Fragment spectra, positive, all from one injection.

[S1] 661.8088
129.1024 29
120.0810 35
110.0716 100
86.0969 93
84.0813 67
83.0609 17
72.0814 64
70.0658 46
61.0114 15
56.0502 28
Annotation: By mass alone: 120.0810 C8H10N+, 110.0716 C5H8N3+, 86.0969 C5H12N+, 84.0813 C5H10N+, 83.0609 C4H7N2+, 72.0814 C4H10N+, 70.0658 C4H8N+, 56.0502 C3H6N+. No confident formula. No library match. Retention time: 2.5 min.

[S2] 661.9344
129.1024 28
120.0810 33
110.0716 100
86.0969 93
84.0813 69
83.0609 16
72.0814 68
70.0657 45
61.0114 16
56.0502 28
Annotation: By mass alone: 120.0810 C8H10N+, 110.0716 C5H8N3+, 86.0969 C5H12N+, 84.0813 C5H10N+, 83.0609 C4H7N2+, 72.0814 C4H10N+, 70.0657 C4H8N+, 56.0502 C3H6N+. No confident formula. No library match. Retention time: 2.5 min.

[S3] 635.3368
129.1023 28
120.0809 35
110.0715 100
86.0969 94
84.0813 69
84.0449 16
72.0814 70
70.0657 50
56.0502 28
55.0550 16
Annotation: Best ion formula, uncertain: C30H55N2O8S2+. Another ion of the same compound would help confirm this. (p = 0.56). Retention time: 2.5 min.
Assigned peaks: 129.1023: C6H13N2O+; 120.0809: C8H10N+; 86.0969: C5H12N+; 84.0813: C5H10N+; 84.0449: C4H6NO+; 72.0814: C4H10N+; 70.0657: C4H8N+; 56.0502: C3H6N+; 55.0550: C4H7+

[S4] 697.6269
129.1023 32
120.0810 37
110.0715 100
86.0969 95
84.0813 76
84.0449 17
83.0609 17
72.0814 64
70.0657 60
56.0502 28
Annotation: By mass alone: 120.0810 C8H10N+, 110.0715 C5H8N3+, 86.0969 C5H12N+, 84.0813 C5H10N+, 84.0449 C4H6NO+, 83.0609 C4H7N2+, 72.0814 C4H10N+, 70.0657 C4H8N+, 56.0502 C3H6N+. No confident formula. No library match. Retention time: 2.5 min.

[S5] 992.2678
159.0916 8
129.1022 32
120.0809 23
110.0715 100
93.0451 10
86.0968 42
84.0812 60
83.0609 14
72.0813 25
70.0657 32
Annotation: By mass alone: 159.0916 C10H11N2+, 120.0809 C8H10N+, 110.0715 C5H8N3+, 93.0451 C5H5N2+, 86.0968 C5H12N+, 84.0812 C5H10N+, 83.0609 C4H7N2+, 72.0813 C4H10N+, 70.0657 C4H8N+. No confident formula. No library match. Retention time: 2.5 min.

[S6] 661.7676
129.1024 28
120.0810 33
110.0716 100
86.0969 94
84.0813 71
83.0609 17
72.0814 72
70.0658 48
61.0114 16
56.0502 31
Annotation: By mass alone: 120.0810 C8H10N+, 110.0716 C5H8N3+, 86.0969 C5H12N+, 84.0813 C5H10N+, 83.0609 C4H7N2+, 72.0814 C4H10N+, 70.0658 C4H8N+, 56.0502 C3H6N+. No confident formula. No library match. Retention time: 2.5 min.

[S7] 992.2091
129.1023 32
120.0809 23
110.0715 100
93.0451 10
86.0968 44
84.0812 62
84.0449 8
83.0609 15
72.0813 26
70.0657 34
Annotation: By mass alone: 120.0809 C8H10N+, 110.0715 C5H8N3+, 93.0451 C5H5N2+, 86.0968 C5H12N+, 84.0812 C5H10N+, 84.0449 C4H6NO+, 83.0609 C4H7N2+, 72.0813 C4H10N+, 70.0657 C4H8N+. No confident formula. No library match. Retention time: 2.5 min.

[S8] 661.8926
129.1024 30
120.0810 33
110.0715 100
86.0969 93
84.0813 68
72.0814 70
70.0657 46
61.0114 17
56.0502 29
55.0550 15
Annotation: By mass alone: 120.0810 C8H10N+, 110.0715 C5H8N3+, 86.0969 C5H12N+, 84.0813 C5H10N+, 72.0814 C4H10N+, 70.0657 C4H8N+, 56.0502 C3H6N+, 55.0550 C4H7+. No confident formula. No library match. Retention time: 2.5 min.

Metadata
Sample origin: Golden Syrian hamster
MS platform: Q Exactive Plus
Run details: health: infected with Leishmania donovani; method: C8 column, positive mode, Q Exactive Plus; treatment: no antibiotics; material: spleen
Study: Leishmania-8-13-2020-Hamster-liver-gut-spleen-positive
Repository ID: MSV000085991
